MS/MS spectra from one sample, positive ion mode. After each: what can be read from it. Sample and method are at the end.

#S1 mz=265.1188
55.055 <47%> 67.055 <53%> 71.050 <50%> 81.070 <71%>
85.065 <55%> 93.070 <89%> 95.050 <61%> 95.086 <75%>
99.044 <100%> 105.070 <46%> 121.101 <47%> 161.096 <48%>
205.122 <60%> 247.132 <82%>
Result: Likely Phenylacetylglutamine, NC(=O)CCC(NC(=O)Cc1ccccc1)C(=O)O (C13H16N2O4, [M+H]+). A better scan would help confirm this. (p = 0.75). RT 8.1 min.
Assigned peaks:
  m/z 161.096 C11H13O+
  m/z 121.101 C9H13+
  m/z 105.070 C8H9+
  m/z 99.044 C5H7O2+
  m/z 95.086 C7H11+
  m/z 95.050 C6H7O+
  m/z 93.070 C7H9+ (piece *Cc1ccccc1)
  m/z 85.065 C5H9O+
  m/z 81.070 C6H9+
  m/z 71.050 C4H7O+
  m/z 67.055 C5H7+
  m/z 55.055 C4H7+
Ranked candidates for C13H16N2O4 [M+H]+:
  0.75 Phenylacetylglutamine, NC(=O)CCC(NC(=O)Cc1ccccc1)C(=O)O
  0.03 2-amino-5-oxo-5-[(2-phenylacetyl)amino]pentanoic acid, NC(CCC(=O)NC(=O)Cc1ccccc1)C(=O)O
  0.22 not listed

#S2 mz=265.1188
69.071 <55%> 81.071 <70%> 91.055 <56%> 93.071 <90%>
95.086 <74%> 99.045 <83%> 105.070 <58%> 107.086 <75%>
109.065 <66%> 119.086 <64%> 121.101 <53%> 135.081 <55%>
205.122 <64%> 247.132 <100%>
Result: The ion is C13H17N2O4+. A better scan would help confirm this. (p = 0.98). RT 7.9 min.
Assigned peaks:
  m/z 135.081 C9H11O+
  m/z 121.101 C9H13+
  m/z 119.086 C9H11+
  m/z 109.065 C7H9O+
  m/z 107.086 C8H11+
  m/z 105.070 C8H9+
  m/z 99.045 C5H7O2+
  m/z 95.086 C7H11+
  m/z 93.071 C7H9+
  m/z 91.055 C7H7+
  m/z 81.071 C6H9+
  m/z 69.071 C5H9+

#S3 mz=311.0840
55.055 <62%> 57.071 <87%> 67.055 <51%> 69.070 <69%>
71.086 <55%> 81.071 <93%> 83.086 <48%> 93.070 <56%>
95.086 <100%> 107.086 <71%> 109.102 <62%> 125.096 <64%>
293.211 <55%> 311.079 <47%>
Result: Ion formula probably C12H15N4O4S+. A better scan would help confirm this. (p = 0.59). RT 8.0 min.
Assigned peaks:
  m/z 311.079 precursor
  m/z 125.096 C8H13O+
  m/z 109.102 C8H13+
  m/z 107.086 C8H11+
  m/z 95.086 C7H11+
  m/z 93.070 C7H9+
  m/z 83.086 C6H11+
  m/z 81.071 C6H9+
  m/z 71.086 C5H11+
  m/z 69.070 C5H9+
  m/z 67.055 C5H7+
  m/z 57.071 C4H9+
  m/z 55.055 C4H7+

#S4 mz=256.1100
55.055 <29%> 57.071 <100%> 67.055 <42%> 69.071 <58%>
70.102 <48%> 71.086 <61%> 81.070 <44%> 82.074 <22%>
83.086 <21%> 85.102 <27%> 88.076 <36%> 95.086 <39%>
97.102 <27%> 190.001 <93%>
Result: Likely formula C13H18ClNO2 ([M+H]+, ion C13H19ClNO2+). A better scan would help confirm this. (p = 0.75). RT 7.9 min.
Assigned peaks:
  m/z 97.102 C7H13+
  m/z 95.086 C7H11+
  m/z 88.076 C4H10NO+
  m/z 85.102 C6H13+
  m/z 83.086 C6H11+
  m/z 81.070 C6H9+
  m/z 71.086 C5H11+
  m/z 69.071 C5H9+
  m/z 67.055 C5H7+
  m/z 57.071 C4H9+
  m/z 55.055 C4H7+

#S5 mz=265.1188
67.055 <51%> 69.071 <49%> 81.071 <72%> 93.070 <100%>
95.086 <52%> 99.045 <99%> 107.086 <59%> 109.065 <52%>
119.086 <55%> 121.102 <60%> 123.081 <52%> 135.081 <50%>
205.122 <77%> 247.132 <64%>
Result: Likely Phenylacetylglutamine, NC(=O)CCC(NC(=O)Cc1ccccc1)C(=O)O (C13H16N2O4, [M+H]+). A better scan would help confirm this. (p = 0.75). RT 7.9 min.
Assigned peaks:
  m/z 135.081 C9H11O+
  m/z 123.081 C8H11O+
  m/z 121.102 C9H13+
  m/z 119.086 C9H11+
  m/z 109.065 C7H9O+
  m/z 107.086 C8H11+
  m/z 99.045 C5H7O2+
  m/z 95.086 C7H11+
  m/z 93.070 C7H9+ (piece *Cc1ccccc1)
  m/z 81.071 C6H9+
  m/z 69.071 C5H9+
  m/z 67.055 C5H7+
Ranked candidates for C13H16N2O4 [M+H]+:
  0.75 Phenylacetylglutamine, NC(=O)CCC(NC(=O)Cc1ccccc1)C(=O)O
  0.25 not listed

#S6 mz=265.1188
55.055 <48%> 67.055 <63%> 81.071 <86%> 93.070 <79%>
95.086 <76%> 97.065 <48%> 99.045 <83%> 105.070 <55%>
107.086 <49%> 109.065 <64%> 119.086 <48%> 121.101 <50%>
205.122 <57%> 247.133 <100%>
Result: The ion is C13H17N2O4+. A better scan would help confirm this. (p = 0.98). RT 8.0 min.
Assigned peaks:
  m/z 121.101 C9H13+
  m/z 119.086 C9H11+
  m/z 109.065 C7H9O+
  m/z 107.086 C8H11+
  m/z 105.070 C8H9+
  m/z 99.045 C5H7O2+
  m/z 97.065 C6H9O+
  m/z 95.086 C7H11+
  m/z 93.070 C7H9+
  m/z 81.071 C6H9+
  m/z 67.055 C5H7+
  m/z 55.055 C4H7+

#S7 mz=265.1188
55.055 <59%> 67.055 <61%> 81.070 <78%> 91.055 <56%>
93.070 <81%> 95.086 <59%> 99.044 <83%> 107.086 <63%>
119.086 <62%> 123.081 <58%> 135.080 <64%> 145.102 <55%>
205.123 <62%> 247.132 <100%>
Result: The ion is C13H17N2O4+. A better scan would help confirm this. (p = 0.98). RT 7.9 min.
Assigned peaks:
  m/z 145.102 C11H13+
  m/z 135.080 C9H11O+
  m/z 123.081 C8H11O+
  m/z 119.086 C9H11+
  m/z 107.086 C8H11+
  m/z 99.044 C5H7O2+
  m/z 95.086 C7H11+
  m/z 93.070 C7H9+
  m/z 91.055 C7H7+
  m/z 81.070 C6H9+
  m/z 67.055 C5H7+
  m/z 55.055 C4H7+

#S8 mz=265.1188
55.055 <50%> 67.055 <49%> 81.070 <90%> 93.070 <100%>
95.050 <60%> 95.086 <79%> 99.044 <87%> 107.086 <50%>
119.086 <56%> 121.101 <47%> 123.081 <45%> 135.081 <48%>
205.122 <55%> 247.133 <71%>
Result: Likely Phenylacetylglutamine, NC(=O)CCC(NC(=O)Cc1ccccc1)C(=O)O (C13H16N2O4, [M+H]+). Class: Carboxylic acids and derivatives. A better scan would help confirm this. (p = 0.75). RT 8.0 min.
Assigned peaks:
  m/z 135.081 C9H11O+
  m/z 123.081 C8H11O+
  m/z 121.101 C9H13+
  m/z 119.086 C9H11+
  m/z 107.086 C8H11+
  m/z 99.044 C5H7O2+
  m/z 95.086 C7H11+
  m/z 95.050 C6H7O+
  m/z 93.070 C7H9+ (piece *Cc1ccccc1)
  m/z 81.070 C6H9+
  m/z 67.055 C5H7+
  m/z 55.055 C4H7+
Ranked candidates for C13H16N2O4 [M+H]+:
  0.75 Phenylacetylglutamine, NC(=O)CCC(NC(=O)Cc1ccccc1)C(=O)O
  0.25 not listed

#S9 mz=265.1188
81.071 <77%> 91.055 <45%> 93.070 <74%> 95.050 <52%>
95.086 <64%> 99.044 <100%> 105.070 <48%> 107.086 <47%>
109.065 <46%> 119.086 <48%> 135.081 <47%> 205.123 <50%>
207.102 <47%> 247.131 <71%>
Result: Likely Phenylacetylglutamine, NC(=O)CCC(NC(=O)Cc1ccccc1)C(=O)O (C13H16N2O4, [M+H]+). A better scan would help confirm this. (p = 0.75). RT 8.0 min.
Assigned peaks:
  m/z 207.102 C12H15O3+ loss of CH2N2O
  m/z 135.081 C9H11O+
  m/z 119.086 C9H11+
  m/z 109.065 C7H9O+
  m/z 107.086 C8H11+
  m/z 105.070 C8H9+
  m/z 99.044 C5H7O2+
  m/z 95.086 C7H11+
  m/z 95.050 C6H7O+
  m/z 93.070 C7H9+ (piece *Cc1ccccc1)
  m/z 91.055 C7H7+ benzyl/tropylium
  m/z 81.071 C6H9+
Ranked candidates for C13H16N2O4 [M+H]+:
  0.75 Phenylacetylglutamine, NC(=O)CCC(NC(=O)Cc1ccccc1)C(=O)O
  0.25 not listed

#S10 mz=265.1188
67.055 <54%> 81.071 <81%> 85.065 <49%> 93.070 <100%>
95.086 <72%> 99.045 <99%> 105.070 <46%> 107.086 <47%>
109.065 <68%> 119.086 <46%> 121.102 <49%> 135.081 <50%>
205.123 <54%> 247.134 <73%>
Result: Likely Phenylacetylglutamine, NC(=O)CCC(NC(=O)Cc1ccccc1)C(=O)O (C13H16N2O4, [M+H]+). A better scan would help confirm this. (p = 0.75). RT 7.8 min.
Assigned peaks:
  m/z 135.081 C9H11O+
  m/z 121.102 C9H13+
  m/z 119.086 C9H11+
  m/z 109.065 C7H9O+
  m/z 107.086 C8H11+
  m/z 105.070 C8H9+
  m/z 99.045 C5H7O2+
  m/z 95.086 C7H11+
  m/z 93.070 C7H9+ (piece *Cc1ccccc1)
  m/z 85.065 C5H9O+
  m/z 81.071 C6H9+
  m/z 67.055 C5H7+
Ranked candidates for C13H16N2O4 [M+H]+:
  0.75 Phenylacetylglutamine, NC(=O)CCC(NC(=O)Cc1ccccc1)C(=O)O
  0.25 not listed

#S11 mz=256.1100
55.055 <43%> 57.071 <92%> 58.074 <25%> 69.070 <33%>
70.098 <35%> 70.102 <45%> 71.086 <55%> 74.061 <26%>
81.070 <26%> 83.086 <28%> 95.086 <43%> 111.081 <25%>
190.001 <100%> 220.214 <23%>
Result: Likely formula C13H18ClNO2 ([M+H]+, ion C13H19ClNO2+). A better scan would help confirm this. (p = 0.77). RT 7.9 min.
Assigned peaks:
  m/z 111.081 C7H11O+
  m/z 95.086 C7H11+
  m/z 83.086 C6H11+
  m/z 81.070 C6H9+
  m/z 74.061 C3H8NO+
  m/z 71.086 C5H11+
  m/z 69.070 C5H9+
  m/z 57.071 C4H9+
  m/z 55.055 C4H7+

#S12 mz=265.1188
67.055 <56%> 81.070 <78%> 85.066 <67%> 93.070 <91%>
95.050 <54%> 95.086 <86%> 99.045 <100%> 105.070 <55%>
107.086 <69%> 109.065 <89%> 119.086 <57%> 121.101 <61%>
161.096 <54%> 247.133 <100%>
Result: Likely Phenylacetylglutamine, NC(=O)CCC(NC(=O)Cc1ccccc1)C(=O)O (C13H16N2O4, [M+H]+). Class: Carboxylic acids and derivatives. A better scan would help confirm this. (p = 0.73). RT 8.0 min.
Assigned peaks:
  m/z 161.096 C11H13O+
  m/z 121.101 C9H13+
  m/z 119.086 C9H11+
  m/z 109.065 C7H9O+
  m/z 107.086 C8H11+
  m/z 105.070 C8H9+
  m/z 99.045 C5H7O2+
  m/z 95.086 C7H11+
  m/z 95.050 C6H7O+
  m/z 93.070 C7H9+ (piece *Cc1ccccc1)
  m/z 85.066 C5H9O+
  m/z 81.070 C6H9+
  m/z 67.055 C5H7+
Ranked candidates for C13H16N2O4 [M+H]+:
  0.73 Phenylacetylglutamine, NC(=O)CCC(NC(=O)Cc1ccccc1)C(=O)O
  0.27 not listed

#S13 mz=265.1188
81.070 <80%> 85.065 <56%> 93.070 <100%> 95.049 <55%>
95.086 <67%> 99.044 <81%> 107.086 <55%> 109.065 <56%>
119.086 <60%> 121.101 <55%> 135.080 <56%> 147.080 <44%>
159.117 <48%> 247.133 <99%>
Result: Likely Phenylacetylglutamine, NC(=O)CCC(NC(=O)Cc1ccccc1)C(=O)O (C13H16N2O4, [M+H]+). Class: Carboxylic acids and derivatives. A better scan would help confirm this. (p = 0.73). RT 8.0 min.
Assigned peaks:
  m/z 159.117 C12H15+
  m/z 147.080 C10H11O+
  m/z 135.080 C9H11O+
  m/z 121.101 C9H13+
  m/z 119.086 C9H11+
  m/z 109.065 C7H9O+
  m/z 107.086 C8H11+
  m/z 99.044 C5H7O2+
  m/z 95.086 C7H11+
  m/z 95.049 C6H7O+
  m/z 93.070 C7H9+ (piece *Cc1ccccc1)
  m/z 85.065 C5H9O+
  m/z 81.070 C6H9+
Ranked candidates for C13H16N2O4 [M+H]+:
  0.73 Phenylacetylglutamine, NC(=O)CCC(NC(=O)Cc1ccccc1)C(=O)O
  0.27 not listed

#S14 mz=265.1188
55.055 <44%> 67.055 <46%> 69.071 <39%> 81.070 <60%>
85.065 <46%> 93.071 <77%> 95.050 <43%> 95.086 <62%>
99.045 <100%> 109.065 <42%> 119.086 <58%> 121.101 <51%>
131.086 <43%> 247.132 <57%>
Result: Likely Phenylacetylglutamine, NC(=O)CCC(NC(=O)Cc1ccccc1)C(=O)O (C13H16N2O4, [M+H]+). A better scan would help confirm this. (p = 0.75). RT 8.0 min.
Assigned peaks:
  m/z 131.086 C10H11+
  m/z 121.101 C9H13+
  m/z 119.086 C9H11+
  m/z 109.065 C7H9O+
  m/z 99.045 C5H7O2+
  m/z 95.086 C7H11+
  m/z 95.050 C6H7O+
  m/z 93.071 C7H9+ (piece *Cc1ccccc1)
  m/z 85.065 C5H9O+
  m/z 81.070 C6H9+
  m/z 69.071 C5H9+
  m/z 67.055 C5H7+
  m/z 55.055 C4H7+
Ranked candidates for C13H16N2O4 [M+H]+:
  0.75 Phenylacetylglutamine, NC(=O)CCC(NC(=O)Cc1ccccc1)C(=O)O
  0.03 2-amino-5-oxo-5-[(2-phenylacetyl)amino]pentanoic acid, NC(CCC(=O)NC(=O)Cc1ccccc1)C(=O)O
  0.22 not listed

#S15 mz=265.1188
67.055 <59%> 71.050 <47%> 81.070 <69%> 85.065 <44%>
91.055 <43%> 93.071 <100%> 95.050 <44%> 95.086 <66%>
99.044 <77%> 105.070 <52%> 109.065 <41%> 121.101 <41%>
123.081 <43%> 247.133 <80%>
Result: Likely Phenylacetylglutamine, NC(=O)CCC(NC(=O)Cc1ccccc1)C(=O)O (C13H16N2O4, [M+H]+). A better scan would help confirm this. (p = 0.75). RT 8.0 min.
Assigned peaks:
  m/z 123.081 C8H11O+
  m/z 121.101 C9H13+
  m/z 109.065 C7H9O+
  m/z 105.070 C8H9+
  m/z 99.044 C5H7O2+
  m/z 95.086 C7H11+
  m/z 95.050 C6H7O+
  m/z 93.071 C7H9+ (piece *Cc1ccccc1)
  m/z 91.055 C7H7+ benzyl/tropylium
  m/z 85.065 C5H9O+
  m/z 81.070 C6H9+
  m/z 71.050 C4H7O+
  m/z 67.055 C5H7+
Ranked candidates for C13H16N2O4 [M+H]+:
  0.75 Phenylacetylglutamine, NC(=O)CCC(NC(=O)Cc1ccccc1)C(=O)O
  0.25 not listed

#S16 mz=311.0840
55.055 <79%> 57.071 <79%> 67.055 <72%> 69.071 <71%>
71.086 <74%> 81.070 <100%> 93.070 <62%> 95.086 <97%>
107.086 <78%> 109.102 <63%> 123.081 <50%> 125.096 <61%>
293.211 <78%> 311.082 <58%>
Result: Ion formula probably C12H15N4O4S+. A better scan would help confirm this. (p = 0.54). RT 8.0 min.
Assigned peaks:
  m/z 311.082 precursor
  m/z 125.096 C8H13O+
  m/z 123.081 C8H11O+
  m/z 109.102 C8H13+
  m/z 107.086 C8H11+
  m/z 95.086 C7H11+
  m/z 93.070 C7H9+
  m/z 81.070 C6H9+
  m/z 71.086 C5H11+
  m/z 69.071 C5H9+
  m/z 67.055 C5H7+
  m/z 57.071 C4H9+
  m/z 55.055 C4H7+

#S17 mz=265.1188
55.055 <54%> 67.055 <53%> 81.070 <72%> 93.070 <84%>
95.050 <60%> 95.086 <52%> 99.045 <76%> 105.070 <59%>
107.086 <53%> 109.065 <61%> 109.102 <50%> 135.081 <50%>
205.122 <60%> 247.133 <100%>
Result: The ion is C13H17N2O4+. A better scan would help confirm this. (p = 0.98). RT 7.9 min.
Assigned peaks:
  m/z 135.081 C9H11O+
  m/z 109.102 C8H13+
  m/z 109.065 C7H9O+
  m/z 107.086 C8H11+
  m/z 105.070 C8H9+
  m/z 99.045 C5H7O2+
  m/z 95.086 C7H11+
  m/z 95.050 C6H7O+
  m/z 93.070 C7H9+
  m/z 81.070 C6H9+
  m/z 67.055 C5H7+
  m/z 55.055 C4H7+

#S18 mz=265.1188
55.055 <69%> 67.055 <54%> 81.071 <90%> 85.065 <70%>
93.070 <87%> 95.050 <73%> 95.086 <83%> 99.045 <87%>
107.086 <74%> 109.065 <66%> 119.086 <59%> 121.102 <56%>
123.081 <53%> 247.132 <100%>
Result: The ion is C13H17N2O4+. A better scan would help confirm this. (p = 0.98). RT 7.9 min.
Assigned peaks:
  m/z 123.081 C8H11O+
  m/z 121.102 C9H13+
  m/z 119.086 C9H11+
  m/z 109.065 C7H9O+
  m/z 107.086 C8H11+
  m/z 99.045 C5H7O2+
  m/z 95.086 C7H11+
  m/z 95.050 C6H7O+
  m/z 93.070 C7H9+
  m/z 85.065 C5H9O+
  m/z 81.071 C6H9+
  m/z 67.055 C5H7+
  m/z 55.055 C4H7+

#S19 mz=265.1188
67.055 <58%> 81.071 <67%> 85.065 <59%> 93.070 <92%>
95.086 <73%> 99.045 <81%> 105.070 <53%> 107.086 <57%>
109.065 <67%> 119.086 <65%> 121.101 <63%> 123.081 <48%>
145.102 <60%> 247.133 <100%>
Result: The ion is C13H17N2O4+. Class: Carboxylic acids and derivatives. A better scan would help confirm this. (p = 0.98). RT 7.8 min.
Assigned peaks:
  m/z 145.102 C11H13+
  m/z 123.081 C8H11O+
  m/z 121.101 C9H13+
  m/z 119.086 C9H11+
  m/z 109.065 C7H9O+
  m/z 107.086 C8H11+
  m/z 105.070 C8H9+
  m/z 99.045 C5H7O2+
  m/z 95.086 C7H11+
  m/z 93.070 C7H9+
  m/z 85.065 C5H9O+
  m/z 81.071 C6H9+
  m/z 67.055 C5H7+

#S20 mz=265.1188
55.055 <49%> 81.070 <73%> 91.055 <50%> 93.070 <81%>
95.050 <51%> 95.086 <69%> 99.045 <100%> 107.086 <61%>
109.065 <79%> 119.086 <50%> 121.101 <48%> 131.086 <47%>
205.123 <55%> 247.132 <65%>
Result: Likely Phenylacetylglutamine, NC(=O)CCC(NC(=O)Cc1ccccc1)C(=O)O (C13H16N2O4, [M+H]+). A better scan would help confirm this. (p = 0.75). RT 8.1 min.
Assigned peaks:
  m/z 131.086 C10H11+
  m/z 121.101 C9H13+
  m/z 119.086 C9H11+
  m/z 109.065 C7H9O+
  m/z 107.086 C8H11+
  m/z 99.045 C5H7O2+
  m/z 95.086 C7H11+
  m/z 95.050 C6H7O+
  m/z 93.070 C7H9+ (piece *Cc1ccccc1)
  m/z 91.055 C7H7+ benzyl/tropylium
  m/z 81.070 C6H9+
  m/z 55.055 C4H7+
Ranked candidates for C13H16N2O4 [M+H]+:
  0.75 Phenylacetylglutamine, NC(=O)CCC(NC(=O)Cc1ccccc1)C(=O)O
  0.03 2-amino-5-oxo-5-[(2-phenylacetyl)amino]pentanoic acid, NC(CCC(=O)NC(=O)Cc1ccccc1)C(=O)O
  0.22 not listed

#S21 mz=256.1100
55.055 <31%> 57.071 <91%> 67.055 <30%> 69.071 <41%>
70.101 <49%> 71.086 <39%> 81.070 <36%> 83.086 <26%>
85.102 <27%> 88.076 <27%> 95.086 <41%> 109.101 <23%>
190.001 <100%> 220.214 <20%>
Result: Likely formula C13H18ClNO2 ([M+H]+, ion C13H19ClNO2+). A better scan would help confirm this. (p = 0.72). RT 7.9 min.
Assigned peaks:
  m/z 109.101 C8H13+
  m/z 95.086 C7H11+
  m/z 88.076 C4H10NO+
  m/z 85.102 C6H13+
  m/z 83.086 C6H11+
  m/z 81.070 C6H9+
  m/z 71.086 C5H11+
  m/z 69.071 C5H9+
  m/z 67.055 C5H7+
  m/z 57.071 C4H9+
  m/z 55.055 C4H7+

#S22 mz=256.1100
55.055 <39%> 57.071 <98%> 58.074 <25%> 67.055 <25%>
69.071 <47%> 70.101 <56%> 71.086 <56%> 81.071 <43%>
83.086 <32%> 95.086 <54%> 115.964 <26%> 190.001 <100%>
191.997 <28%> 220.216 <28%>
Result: Ion formula probably C13H19ClNO2+. A better scan would help confirm this. (p = 0.80). RT 7.9 min.
Assigned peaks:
  m/z 95.086 C7H11+
  m/z 83.086 C6H11+
  m/z 81.071 C6H9+
  m/z 71.086 C5H11+
  m/z 69.071 C5H9+
  m/z 67.055 C5H7+
  m/z 57.071 C4H9+
  m/z 55.055 C4H7+

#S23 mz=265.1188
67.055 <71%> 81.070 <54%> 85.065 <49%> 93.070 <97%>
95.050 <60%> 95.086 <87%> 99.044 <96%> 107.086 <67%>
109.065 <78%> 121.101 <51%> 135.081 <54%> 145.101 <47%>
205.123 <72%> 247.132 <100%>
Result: The ion is C13H17N2O4+. A better scan would help confirm this. (p = 0.98). RT 7.9 min.
Assigned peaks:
  m/z 145.101 C11H13+
  m/z 135.081 C9H11O+
  m/z 121.101 C9H13+
  m/z 109.065 C7H9O+
  m/z 107.086 C8H11+
  m/z 99.044 C5H7O2+
  m/z 95.086 C7H11+
  m/z 95.050 C6H7O+
  m/z 93.070 C7H9+
  m/z 85.065 C5H9O+
  m/z 81.070 C6H9+
  m/z 67.055 C5H7+

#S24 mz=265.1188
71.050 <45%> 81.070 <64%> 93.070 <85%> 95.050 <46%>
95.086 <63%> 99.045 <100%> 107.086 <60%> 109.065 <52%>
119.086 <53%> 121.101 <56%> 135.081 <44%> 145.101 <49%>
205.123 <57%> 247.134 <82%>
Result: Likely Phenylacetylglutamine, NC(=O)CCC(NC(=O)Cc1ccccc1)C(=O)O (C13H16N2O4, [M+H]+). Class: Carboxylic acids and derivatives. A better scan would help confirm this. (p = 0.73). RT 7.9 min.
Assigned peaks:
  m/z 145.101 C11H13+
  m/z 135.081 C9H11O+
  m/z 121.101 C9H13+
  m/z 119.086 C9H11+
  m/z 109.065 C7H9O+
  m/z 107.086 C8H11+
  m/z 99.045 C5H7O2+
  m/z 95.086 C7H11+
  m/z 95.050 C6H7O+
  m/z 93.070 C7H9+ (piece *Cc1ccccc1)
  m/z 81.070 C6H9+
  m/z 71.050 C4H7O+
Ranked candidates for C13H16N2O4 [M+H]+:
  0.73 Phenylacetylglutamine, NC(=O)CCC(NC(=O)Cc1ccccc1)C(=O)O
  0.27 not listed

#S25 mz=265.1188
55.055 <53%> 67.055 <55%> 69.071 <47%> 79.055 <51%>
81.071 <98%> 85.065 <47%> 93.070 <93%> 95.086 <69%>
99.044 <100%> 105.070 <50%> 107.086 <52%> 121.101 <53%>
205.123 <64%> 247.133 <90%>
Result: Likely Phenylacetylglutamine, NC(=O)CCC(NC(=O)Cc1ccccc1)C(=O)O (C13H16N2O4, [M+H]+). A better scan would help confirm this. (p = 0.73). RT 7.9 min.
Assigned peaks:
  m/z 121.101 C9H13+
  m/z 107.086 C8H11+
  m/z 105.070 C8H9+
  m/z 99.044 C5H7O2+
  m/z 95.086 C7H11+
  m/z 93.070 C7H9+ (piece *Cc1ccccc1)
  m/z 85.065 C5H9O+
  m/z 81.071 C6H9+
  m/z 79.055 C6H7+ (piece *c1ccccc1)
  m/z 69.071 C5H9+
  m/z 67.055 C5H7+
  m/z 55.055 C4H7+
Ranked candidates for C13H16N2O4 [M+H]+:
  0.73 Phenylacetylglutamine, NC(=O)CCC(NC(=O)Cc1ccccc1)C(=O)O
  0.27 not listed

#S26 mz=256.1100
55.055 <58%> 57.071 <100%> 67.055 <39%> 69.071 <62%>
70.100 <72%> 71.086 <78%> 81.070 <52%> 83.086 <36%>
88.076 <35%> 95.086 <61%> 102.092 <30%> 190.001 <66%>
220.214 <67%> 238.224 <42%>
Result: Ion formula probably C13H19ClNO2+. (p = 0.60). RT 7.8 min.
Assigned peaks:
  m/z 102.092 C5H12NO+
  m/z 95.086 C7H11+
  m/z 88.076 C4H10NO+
  m/z 83.086 C6H11+
  m/z 81.070 C6H9+
  m/z 71.086 C5H11+
  m/z 69.071 C5H9+
  m/z 67.055 C5H7+
  m/z 57.071 C4H9+
  m/z 55.055 C4H7+

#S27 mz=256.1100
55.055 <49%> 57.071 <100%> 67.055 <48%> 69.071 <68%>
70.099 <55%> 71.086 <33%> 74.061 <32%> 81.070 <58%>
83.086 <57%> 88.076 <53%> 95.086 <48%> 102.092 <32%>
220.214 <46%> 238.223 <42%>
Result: Ion formula probably C13H19ClNO2+. (p = 0.63). RT 7.8 min.
Assigned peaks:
  m/z 102.092 C5H12NO+
  m/z 95.086 C7H11+
  m/z 88.076 C4H10NO+
  m/z 83.086 C6H11+
  m/z 81.070 C6H9+
  m/z 74.061 C3H8NO+
  m/z 71.086 C5H11+
  m/z 69.071 C5H9+
  m/z 67.055 C5H7+
  m/z 57.071 C4H9+
  m/z 55.055 C4H7+

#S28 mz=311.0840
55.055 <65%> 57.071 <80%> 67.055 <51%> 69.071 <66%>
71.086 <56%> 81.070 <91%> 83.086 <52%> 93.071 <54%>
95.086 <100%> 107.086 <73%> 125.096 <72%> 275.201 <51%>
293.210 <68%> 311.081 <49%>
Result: Ion formula probably C12H15N4O4S+. A better scan would help confirm this. (p = 0.61). RT 8.0 min.
Assigned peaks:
  m/z 311.081 precursor
  m/z 125.096 C8H13O+
  m/z 107.086 C8H11+
  m/z 95.086 C7H11+
  m/z 93.071 C7H9+
  m/z 83.086 C6H11+
  m/z 81.070 C6H9+
  m/z 71.086 C5H11+
  m/z 69.071 C5H9+
  m/z 67.055 C5H7+
  m/z 57.071 C4H9+
  m/z 55.055 C4H7+

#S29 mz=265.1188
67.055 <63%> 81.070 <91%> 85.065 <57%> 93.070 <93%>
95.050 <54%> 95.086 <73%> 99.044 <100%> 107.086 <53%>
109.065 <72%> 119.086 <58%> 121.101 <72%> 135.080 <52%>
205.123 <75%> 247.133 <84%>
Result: Likely Phenylacetylglutamine, NC(=O)CCC(NC(=O)Cc1ccccc1)C(=O)O (C13H16N2O4, [M+H]+). A better scan would help confirm this. (p = 0.75). RT 8.0 min.
Assigned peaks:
  m/z 135.080 C9H11O+
  m/z 121.101 C9H13+
  m/z 119.086 C9H11+
  m/z 109.065 C7H9O+
  m/z 107.086 C8H11+
  m/z 99.044 C5H7O2+
  m/z 95.086 C7H11+
  m/z 95.050 C6H7O+
  m/z 93.070 C7H9+ (piece *Cc1ccccc1)
  m/z 85.065 C5H9O+
  m/z 81.070 C6H9+
  m/z 67.055 C5H7+
Ranked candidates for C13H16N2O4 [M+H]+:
  0.75 Phenylacetylglutamine, NC(=O)CCC(NC(=O)Cc1ccccc1)C(=O)O
  0.25 not listed

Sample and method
Source given for the study: chemicals
Acquired on: Q Exactive Plus
Study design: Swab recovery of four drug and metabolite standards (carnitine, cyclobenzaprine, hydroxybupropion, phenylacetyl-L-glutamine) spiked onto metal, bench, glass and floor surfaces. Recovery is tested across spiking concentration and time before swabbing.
Setting: Metal surface
Dose: 0.00001 uM
Material: cyclobenzaprine
Time: 45 min
Project: Swabbing Project Massive Documents data
Repository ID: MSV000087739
